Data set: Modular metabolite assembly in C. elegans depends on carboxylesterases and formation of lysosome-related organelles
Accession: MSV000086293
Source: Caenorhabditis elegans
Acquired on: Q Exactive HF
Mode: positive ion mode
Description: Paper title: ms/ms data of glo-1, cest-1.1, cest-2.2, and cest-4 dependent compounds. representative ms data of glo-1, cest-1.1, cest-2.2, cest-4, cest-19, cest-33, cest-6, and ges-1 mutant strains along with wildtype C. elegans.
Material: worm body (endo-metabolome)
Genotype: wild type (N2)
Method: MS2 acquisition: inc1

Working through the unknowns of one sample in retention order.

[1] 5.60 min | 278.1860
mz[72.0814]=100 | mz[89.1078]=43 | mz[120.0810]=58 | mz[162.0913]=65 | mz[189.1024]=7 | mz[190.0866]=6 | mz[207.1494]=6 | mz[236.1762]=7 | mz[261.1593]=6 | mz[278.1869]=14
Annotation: [M+H]+ of C15H23N3O2, probably 2-acetamido-N-(4-aminobutyl)-3-phenylpropanamide, CC(=O)NC(Cc1ccccc1)C(=O)NCCCCN. Class: Carboxylic acids and derivatives.
Chance of each structure for C15H23N3O2 [M+H]+: 2-acetamido-N-(4-aminobutyl)-3-phenylpropanamide, CC(=O)NC(Cc1ccccc1)C(=O)NCCCCN (0.75); something else (0.25)
Annotated peaks: 72.0814 C4H10N+; 89.1078 C4H13N2+ loss of C11H11NO2; 120.0810 C8H10N+ phenylalanine immonium; 162.0913 C10H12NO+ loss of C5H12N2O; 189.1024 C11H13N2O+ loss of C4H11NO; 190.0866 C11H12NO2+ loss of C4H12N2; 207.1494 C12H19N2O+ loss of C3H5NO; 236.1762 C13H22N3O+ loss of C2H2O; 278.1869 precursor

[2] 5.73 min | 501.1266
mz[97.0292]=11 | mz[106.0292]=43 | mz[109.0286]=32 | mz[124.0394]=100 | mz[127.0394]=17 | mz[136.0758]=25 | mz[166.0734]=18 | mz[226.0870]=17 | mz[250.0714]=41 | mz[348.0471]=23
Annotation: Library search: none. No formula scored well. Small ions: 127.0394 C6H7O3+, 124.0394 C6H6NO2+, 109.0286 C6H5O2+, 97.0292 C5H5O2+.

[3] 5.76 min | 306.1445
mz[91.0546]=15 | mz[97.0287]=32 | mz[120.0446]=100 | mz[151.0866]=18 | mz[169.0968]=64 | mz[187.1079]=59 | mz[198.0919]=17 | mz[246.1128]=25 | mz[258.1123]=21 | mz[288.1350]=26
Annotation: C15H20N3O4+; most likely C15H19N3O4 as [M+H]+. No structure assigned.
Chance of each structure for C15H19N3O4 [M+H]+: O=C(NNC(=O)C1CCCCC1C(=O)O)Nc1ccccc1 (0.17); something else (0.83)
Annotated peaks: 91.0546 C7H7+; 97.0287 C5H5O2+; 120.0446 C7H6NO+ loss of C8H14N2O3; 151.0866 C8H11N2O+ loss of C7H9NO3; 169.0968 C8H13N2O2+ loss of C7H7NO2; 187.1079 C8H15N2O3+ loss of C7H5NO; 198.0919 C13H12NO+ loss of C2H8N2O3; 246.1128 C14H16NO3+ loss of CH4N2O; 288.1350 C15H18N3O3+ loss of H2O

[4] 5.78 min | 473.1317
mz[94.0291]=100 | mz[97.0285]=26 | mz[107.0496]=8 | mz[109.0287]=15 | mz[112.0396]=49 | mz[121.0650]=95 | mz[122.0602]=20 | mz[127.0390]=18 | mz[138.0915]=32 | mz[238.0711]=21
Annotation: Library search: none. Candidate ion formulas, none certain: C24H22N2NaO7+ (score 0.37, explains 96%). Small ions: 138.0915 C8H12NO+, 122.0602 C7H8NO+, 121.0650 C8H9O+, 112.0396 C5H6NO2+, 109.0287 C6H5O2+, 107.0496 C7H7O+, 97.0285 C5H5O2+, 94.0291 C5H4NO+.

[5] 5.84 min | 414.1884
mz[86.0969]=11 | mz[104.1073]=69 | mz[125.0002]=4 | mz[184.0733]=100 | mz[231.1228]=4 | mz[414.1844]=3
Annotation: A weak lead: LPC 8:1;O2, C16H32NO9P, [M+H]+.
Annotated peaks: 86.0969 C5H12N+; 104.1073 C5H14NO+; 184.0733 C5H15NO4P+; 231.1228 C11H19O5+ loss of C5H14NO4P

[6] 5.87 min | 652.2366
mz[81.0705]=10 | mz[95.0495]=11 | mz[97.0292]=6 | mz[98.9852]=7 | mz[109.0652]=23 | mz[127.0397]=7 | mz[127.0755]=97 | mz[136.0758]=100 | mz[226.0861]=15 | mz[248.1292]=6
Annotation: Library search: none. No formula scored well. Small ions: 127.0755 C7H11O2+, 127.0397 C6H7O3+, 109.0652 C7H9O+, 97.0292 C5H5O2+, 95.0495 C6H7O+, 81.0705 C6H9+.

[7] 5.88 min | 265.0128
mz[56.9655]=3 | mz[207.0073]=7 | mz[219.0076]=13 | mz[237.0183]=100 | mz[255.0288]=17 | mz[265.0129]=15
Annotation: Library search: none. Candidate ion formulas, none certain: C7H9N2O7S+ (score 0.82, explains 63%). If right, neutral C7H8N2O7S, [M+H]+. Assuming C7H9N2O7S+: main product ions: 237.0183 C6H9N2O6S+, 219.0076 C6H7N2O5S+, 207.0073 C5H7N2O5S+. Precursor loses CO to 237.0183, CH2O2 to 219.0076.

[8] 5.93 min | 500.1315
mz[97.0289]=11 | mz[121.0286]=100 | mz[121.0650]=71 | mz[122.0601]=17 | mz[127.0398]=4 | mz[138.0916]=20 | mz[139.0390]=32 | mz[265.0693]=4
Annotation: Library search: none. Candidate ion formulas, none certain: C26H23NNaO8+ (score 0.51, explains 95%); C26H21F3NO6+ (score 0.20, explains 95%). If right, neutral C26H23NO8, [M+Na]+. Assuming C26H23NNaO8+: fragment formulas: 265.0693 C11H14NaO6+, 139.0390 C7H7O3+, 138.0916 C8H12NO+, 122.0601 C7H8NO+, 121.0650 C8H9O+, 121.0286 C7H5O2+, 97.0289 C5H5O2+.

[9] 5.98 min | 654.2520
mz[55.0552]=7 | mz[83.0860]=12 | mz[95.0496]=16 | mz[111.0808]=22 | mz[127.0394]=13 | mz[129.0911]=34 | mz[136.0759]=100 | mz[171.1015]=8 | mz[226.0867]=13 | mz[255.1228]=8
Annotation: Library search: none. No formula scored well. Small ions: 136.0759 C8H10NO+, 129.0911 C7H13O2+, 127.0394 C6H7O3+, 111.0808 C7H11O+, 95.0496 C6H7O+, 83.0860 C6H11+. Often a marker: 136.0759 (tyrosine immonium); isomers are possible.

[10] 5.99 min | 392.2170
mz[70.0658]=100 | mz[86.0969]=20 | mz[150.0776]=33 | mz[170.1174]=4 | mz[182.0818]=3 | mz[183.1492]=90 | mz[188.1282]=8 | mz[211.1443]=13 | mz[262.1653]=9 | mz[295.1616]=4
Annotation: Tentatively Pro-Leu-Tyr, CC(C)CC(NC(=O)C1CCCN1)C(=O)NC(Cc1ccc(O)cc1)C(=O)O or a related isomer (C20H29N3O5, [M+H]+).
Chance of each structure for C20H29N3O5 [M+H]+: Pro-Ile-Tyr, CCC(C)C(NC(=O)C1CCCN1)C(=O)NC(Cc1ccc(O)cc1)C(=O)O (0.25); Pro-Leu-Tyr, CC(C)CC(NC(=O)C1CCCN1)C(=O)NC(Cc1ccc(O)cc1)C(=O)O (0.06); something else (0.69)
Annotated peaks: 70.0658 C4H8N+; 86.0969 C5H12N+; 150.0776 C5H12NO4+; 183.1492 C10H19N2O+; 188.1282 C9H18NO3+; 211.1443 C11H19N2O2+ loss of C9H11NO3; 262.1653 C12H24NO5+ loss of C8H6N2

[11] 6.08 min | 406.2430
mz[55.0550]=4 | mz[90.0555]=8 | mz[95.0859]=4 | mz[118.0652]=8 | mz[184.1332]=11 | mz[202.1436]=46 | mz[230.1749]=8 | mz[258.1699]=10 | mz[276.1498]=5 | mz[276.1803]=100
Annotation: C19H36NO8+; most likely C19H35NO8 as [M+H]+. No structure assigned.

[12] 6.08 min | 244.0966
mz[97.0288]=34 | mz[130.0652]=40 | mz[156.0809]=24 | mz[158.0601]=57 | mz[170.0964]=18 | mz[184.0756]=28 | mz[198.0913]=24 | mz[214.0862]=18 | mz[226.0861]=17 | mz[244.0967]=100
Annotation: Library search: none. Candidate ion formulas, none certain: C14H14NO3+ (score 0.94, explains 54%). If right, neutral C14H13NO3, [M+H]+. Assuming C14H14NO3+: assigned ions: 214.0862 C13H12NO2+, 198.0913 C13H12NO+, 184.0756 C12H10NO+, 170.0964 C12H12N+, 158.0601 C10H8NO+, 156.0809 C11H10N+, 130.0652 C9H8N+, 97.0288 C5H5O2+. Precursor loses CH2O to 214.0862, CH2O2 to 198.0913, C2H4O2 to 184.0756, C2H2O3 to 170.0964.

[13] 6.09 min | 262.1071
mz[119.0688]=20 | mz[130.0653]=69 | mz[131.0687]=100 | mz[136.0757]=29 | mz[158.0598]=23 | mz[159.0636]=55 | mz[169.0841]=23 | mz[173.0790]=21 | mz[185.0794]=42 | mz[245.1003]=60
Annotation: Ion formula C14H16NO4+; adduct and structure open. Another ion of the same compound would help confirm this.

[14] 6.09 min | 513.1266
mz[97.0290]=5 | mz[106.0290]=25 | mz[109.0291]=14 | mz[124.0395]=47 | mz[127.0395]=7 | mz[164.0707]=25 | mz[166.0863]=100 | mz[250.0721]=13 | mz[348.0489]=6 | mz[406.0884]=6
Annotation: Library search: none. Candidate ion formulas, none certain: C26H22N2NaO8+ (score 0.28, explains 84%). Small ions: 127.0395 C6H7O3+, 124.0395 C6H6NO2+, 109.0291 C6H5O2+, 97.0290 C5H5O2+.

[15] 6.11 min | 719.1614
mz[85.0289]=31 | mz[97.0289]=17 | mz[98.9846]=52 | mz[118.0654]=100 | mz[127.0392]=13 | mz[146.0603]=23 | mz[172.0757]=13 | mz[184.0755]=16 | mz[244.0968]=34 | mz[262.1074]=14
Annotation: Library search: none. No formula scored well. Small ions: 127.0392 C6H7O3+, 118.0654 C8H8N+, 97.0289 C5H5O2+, 85.0289 C4H5O2+.

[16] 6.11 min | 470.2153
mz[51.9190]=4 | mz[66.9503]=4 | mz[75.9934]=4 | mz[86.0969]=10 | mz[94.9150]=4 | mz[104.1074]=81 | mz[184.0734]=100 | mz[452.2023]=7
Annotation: C19H37NO10P+; most likely C19H36NO10P as [M+H]+. No structure assigned. Class: Glycerophospholipids.
Annotated peaks: 86.0969 C5H12N+; 104.1074 C5H14NO+; 184.0734 C5H15NO4P+

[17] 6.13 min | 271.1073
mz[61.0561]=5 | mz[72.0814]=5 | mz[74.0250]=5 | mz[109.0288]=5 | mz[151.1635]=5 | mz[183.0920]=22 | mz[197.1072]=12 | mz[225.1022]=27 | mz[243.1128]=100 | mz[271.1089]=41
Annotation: C15H15N2O3+; most likely C15H14N2O3 as [M+H]+. No structure assigned.
Annotated peaks: 109.0288 C6H5O2+ loss of C9H10N2O; 183.0920 C12H11N2+ loss of C3H4O3; 197.1072 C13H13N2+ loss of C2H2O3; 225.1022 C14H13N2O+ loss of CH2O2; 243.1128 C14H15N2O2+ loss of CO; 271.1089 precursor

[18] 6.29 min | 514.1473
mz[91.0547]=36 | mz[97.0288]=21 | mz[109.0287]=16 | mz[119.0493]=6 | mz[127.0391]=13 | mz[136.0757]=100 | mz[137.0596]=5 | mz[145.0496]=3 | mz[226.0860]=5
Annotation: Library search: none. No formula scored well. Small ions: 109.0287 C6H5O2+, 97.0288 C5H5O2+, 91.0547 C7H7+. Often a marker: 91.0547 (benzyl or tropylium); isomers are possible.

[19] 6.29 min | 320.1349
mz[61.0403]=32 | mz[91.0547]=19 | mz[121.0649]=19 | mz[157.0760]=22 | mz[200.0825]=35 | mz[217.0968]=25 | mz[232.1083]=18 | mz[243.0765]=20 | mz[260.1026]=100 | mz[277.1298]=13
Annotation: Tentative composition C14H18N5O4+.
Annotated peaks: 91.0547 C7H7+; 121.0649 C8H9O+ loss of C6H9N5O3; 157.0760 C10H9N2+ loss of C4H9N3O4; 200.0825 C11H10N3O+ loss of C3H8N2O3; 217.0968 C10H11N5O+•; 232.1083 C12H14N3O2+ loss of C2H4N2O2; 243.0765 C13H11N2O3+ loss of CH7N3O; 277.1298 C13H17N4O3+ loss of HNCO

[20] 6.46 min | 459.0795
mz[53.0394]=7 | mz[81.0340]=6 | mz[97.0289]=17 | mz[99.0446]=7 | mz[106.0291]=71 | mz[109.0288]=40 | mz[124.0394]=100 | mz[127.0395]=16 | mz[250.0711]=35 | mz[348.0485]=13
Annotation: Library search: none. Candidate ion formulas, none certain: C22H16N2NaO8+ (score 0.37, explains 97%). Small ions: 127.0395 C6H7O3+, 124.0394 C6H6NO2+, 109.0288 C6H5O2+, 99.0446 C5H7O2+, 97.0289 C5H5O2+, 81.0340 C5H5O+, 53.0394 C4H5+.

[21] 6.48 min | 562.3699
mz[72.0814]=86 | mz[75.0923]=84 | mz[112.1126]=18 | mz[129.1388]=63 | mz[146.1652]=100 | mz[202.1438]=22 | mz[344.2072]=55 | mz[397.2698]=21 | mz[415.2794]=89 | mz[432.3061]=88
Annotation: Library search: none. No formula scored well. Small ions: 146.1652 C7H20N3+, 129.1388 C7H17N2+, 112.1126 C7H14N+, 75.0923 C3H11N2+, 72.0814 C4H10N+.

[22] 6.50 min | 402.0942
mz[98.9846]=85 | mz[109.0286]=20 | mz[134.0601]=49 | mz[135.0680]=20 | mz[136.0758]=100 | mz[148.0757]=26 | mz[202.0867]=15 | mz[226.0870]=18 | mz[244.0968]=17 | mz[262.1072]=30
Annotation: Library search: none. No formula scored well. Small ions: 109.0286 C6H5O2+.

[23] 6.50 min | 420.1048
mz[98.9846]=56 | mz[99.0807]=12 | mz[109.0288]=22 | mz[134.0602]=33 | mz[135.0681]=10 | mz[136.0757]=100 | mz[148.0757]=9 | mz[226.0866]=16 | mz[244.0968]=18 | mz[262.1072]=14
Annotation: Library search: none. No formula scored well. Small ions: 109.0288 C6H5O2+, 99.0807 C6H11O+.

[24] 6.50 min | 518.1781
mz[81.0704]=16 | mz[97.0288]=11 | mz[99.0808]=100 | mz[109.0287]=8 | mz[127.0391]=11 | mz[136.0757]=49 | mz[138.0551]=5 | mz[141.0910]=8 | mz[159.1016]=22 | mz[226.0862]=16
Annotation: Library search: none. No formula scored well. Small ions: 127.0391 C6H7O3+, 109.0287 C6H5O2+, 99.0808 C6H11O+, 97.0288 C5H5O2+, 81.0704 C6H9+.

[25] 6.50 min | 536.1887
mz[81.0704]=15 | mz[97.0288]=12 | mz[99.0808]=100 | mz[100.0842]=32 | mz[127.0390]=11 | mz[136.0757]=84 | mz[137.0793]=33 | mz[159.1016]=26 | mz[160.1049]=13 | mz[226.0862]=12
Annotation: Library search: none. No formula scored well. Small ions: 99.0808 C6H11O+, 97.0288 C5H5O2+, 81.0704 C6H9+.

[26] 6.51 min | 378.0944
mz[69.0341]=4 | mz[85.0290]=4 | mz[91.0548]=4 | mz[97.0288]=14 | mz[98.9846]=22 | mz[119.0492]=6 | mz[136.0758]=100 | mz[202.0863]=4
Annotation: Tentative composition C16H21KNO7+. Another ion of the same compound would help confirm this.
Annotated peaks: 69.0341 C4H5O+; 97.0288 C5H5O2+; 98.9846 C2H4KO2+; 119.0492 C8H7O+; 136.0758 C8H10NO+

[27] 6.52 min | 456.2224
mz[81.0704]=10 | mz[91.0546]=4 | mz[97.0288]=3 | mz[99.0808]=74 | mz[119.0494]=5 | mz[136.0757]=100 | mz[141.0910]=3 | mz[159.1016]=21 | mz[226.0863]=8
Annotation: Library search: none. Candidate ion formulas, none certain: C22H34NO9+ (score 0.87, explains 93%). If right, neutral C22H30O9, [M+NH4]+. Assuming C22H34NO9+: fragments: 226.0863 C14H12NO2+, 159.1016 C8H15O3+, 119.0494 C8H7O+, 99.0808 C6H11O+, 81.0704 C6H9+.

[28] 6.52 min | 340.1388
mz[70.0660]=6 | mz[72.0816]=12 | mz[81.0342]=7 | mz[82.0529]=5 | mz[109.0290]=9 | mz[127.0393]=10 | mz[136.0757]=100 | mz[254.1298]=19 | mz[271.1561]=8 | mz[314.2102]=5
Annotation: Tentative composition C16H22NO7+.
Annotated peaks: 70.0660 C4H8N+; 72.0816 C4H10N+; 81.0342 C5H5O+; 109.0290 C6H5O2+; 127.0393 C6H7O3+; 136.0757 C8H10NO+

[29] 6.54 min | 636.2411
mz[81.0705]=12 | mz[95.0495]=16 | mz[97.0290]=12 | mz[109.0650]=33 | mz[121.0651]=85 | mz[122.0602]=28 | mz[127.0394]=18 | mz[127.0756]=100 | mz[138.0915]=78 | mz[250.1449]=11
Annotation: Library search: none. Candidate ion formulas, none certain: C27H43NO14P+ (score 0.18, explains 86%). Small ions: 127.0756 C7H11O2+, 127.0394 C6H7O3+, 122.0602 C7H8NO+, 121.0651 C8H9O+, 109.0650 C7H9O+, 97.0290 C5H5O2+, 95.0495 C6H7O+, 81.0705 C6H9+.

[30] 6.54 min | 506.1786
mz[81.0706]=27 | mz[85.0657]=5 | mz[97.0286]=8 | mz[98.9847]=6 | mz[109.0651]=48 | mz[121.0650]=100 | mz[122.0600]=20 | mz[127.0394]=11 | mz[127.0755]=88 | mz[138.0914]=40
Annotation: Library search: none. Candidate ion formulas, none certain: C21H33NO11P+ (score 0.47, explains 93%); C26H29NNaO8+ (score 0.41, explains 93%). Small ions: 127.0755 C7H11O2+, 127.0394 C6H7O3+, 121.0650 C8H9O+, 109.0651 C7H9O+, 97.0286 C5H5O2+, 85.0657 C5H9O+, 81.0706 C6H9+.

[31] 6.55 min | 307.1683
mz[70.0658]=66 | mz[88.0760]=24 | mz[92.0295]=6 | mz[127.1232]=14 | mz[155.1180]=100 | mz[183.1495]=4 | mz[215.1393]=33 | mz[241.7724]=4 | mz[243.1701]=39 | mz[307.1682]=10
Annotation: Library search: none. No formula scored well. Small ions: 127.1232 C7H15N2+, 88.0760 C4H10NO+, 70.0658 C4H8N+. Often a marker: 70.0658 (proline immonium); isomers are possible.

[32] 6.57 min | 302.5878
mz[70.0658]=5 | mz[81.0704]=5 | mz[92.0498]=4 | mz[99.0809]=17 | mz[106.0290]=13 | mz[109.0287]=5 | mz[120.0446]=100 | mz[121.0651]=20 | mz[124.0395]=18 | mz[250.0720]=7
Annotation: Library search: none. No formula scored well. Small ions: 99.0809 C6H11O+, 81.0704 C6H9+.

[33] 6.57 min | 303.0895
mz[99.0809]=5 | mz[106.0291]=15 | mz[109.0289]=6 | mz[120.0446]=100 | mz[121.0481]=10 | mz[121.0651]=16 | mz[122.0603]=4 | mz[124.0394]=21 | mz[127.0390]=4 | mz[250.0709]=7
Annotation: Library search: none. No formula scored well. Small ions: 124.0394 C6H6NO2+, 121.0651 C8H9O+, 109.0289 C6H5O2+.

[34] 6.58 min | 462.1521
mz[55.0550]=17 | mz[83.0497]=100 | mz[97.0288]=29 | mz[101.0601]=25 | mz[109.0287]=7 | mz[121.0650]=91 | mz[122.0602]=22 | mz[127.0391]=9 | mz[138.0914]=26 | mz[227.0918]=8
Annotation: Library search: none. Candidate ion formulas, none certain: C24H25NNaO7+ (score 0.68, explains 100%). If right, neutral C24H25NO7, [M+Na]+. Assuming C24H25NNaO7+: assigned ions: 227.0918 C11H15O5+, 138.0914 C8H12NO+, 127.0391 C6H7O3+, 122.0602 C7H8NO+, 121.0650 C8H9O+, 109.0287 C6H5O2+, 101.0601 C5H9O2+, 97.0288 C5H5O2+, 83.0497 C5H7O+, 55.0550 C4H7+.
